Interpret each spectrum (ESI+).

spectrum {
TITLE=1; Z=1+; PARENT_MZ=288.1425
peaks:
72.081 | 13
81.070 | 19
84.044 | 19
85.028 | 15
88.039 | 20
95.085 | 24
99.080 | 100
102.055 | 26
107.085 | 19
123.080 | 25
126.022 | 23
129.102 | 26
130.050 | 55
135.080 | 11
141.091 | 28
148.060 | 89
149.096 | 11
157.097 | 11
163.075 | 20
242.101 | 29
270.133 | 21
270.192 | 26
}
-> Losses from the precursor: H2O to 270.133, C2H6O to 242.101. Candidate ion formulas, none certain: C13H22NO6+ (score 0.75, explains 81%). The first would be C13H21NO6 as [M+H]+. Assuming C13H22NO6+: fragment formulas: 270.133 C13H20NO5+, 163.075 C10H11O2+, 149.096 C10H13O+, 148.060 C5H10NO4+, 141.091 C8H13O2+, 135.080 C9H11O+, 130.050 C5H8NO3+, 123.080 C8H11O+, 107.085 C8H11+, 102.055 C4H8NO2+, 99.080 C6H11O+, 95.085 C7H11+, 88.039 C3H6NO2+, 85.028 C4H5O2+, 84.044 C4H6NO+, 81.070 C6H9+, 72.081 C4H10N+. tR 9.2 min.

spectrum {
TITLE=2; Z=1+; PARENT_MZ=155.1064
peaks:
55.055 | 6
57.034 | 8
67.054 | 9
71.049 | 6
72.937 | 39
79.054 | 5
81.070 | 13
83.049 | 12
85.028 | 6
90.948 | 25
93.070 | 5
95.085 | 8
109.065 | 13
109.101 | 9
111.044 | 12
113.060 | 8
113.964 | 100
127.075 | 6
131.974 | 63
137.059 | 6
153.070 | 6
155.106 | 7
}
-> Likely formula C9H14O2 ([M+H]+, ion C9H15O2+). Much of the strong signal is not assigned to this ion. tR 9.2 min.

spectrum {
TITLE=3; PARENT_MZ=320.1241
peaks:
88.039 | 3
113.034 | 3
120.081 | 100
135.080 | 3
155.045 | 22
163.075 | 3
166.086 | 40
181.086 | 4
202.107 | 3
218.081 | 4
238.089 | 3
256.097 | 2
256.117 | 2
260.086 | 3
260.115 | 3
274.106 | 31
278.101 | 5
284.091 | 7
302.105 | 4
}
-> Fragments with one fitting formula: 155.045 C6H7N2O3+, 120.081 C8H10N+. tR 9.2 min.

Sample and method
Species: Homo sapiens
Method: LC-MS/MS positive, data-dependent MS2 setting IE2
Material: meconium
Title: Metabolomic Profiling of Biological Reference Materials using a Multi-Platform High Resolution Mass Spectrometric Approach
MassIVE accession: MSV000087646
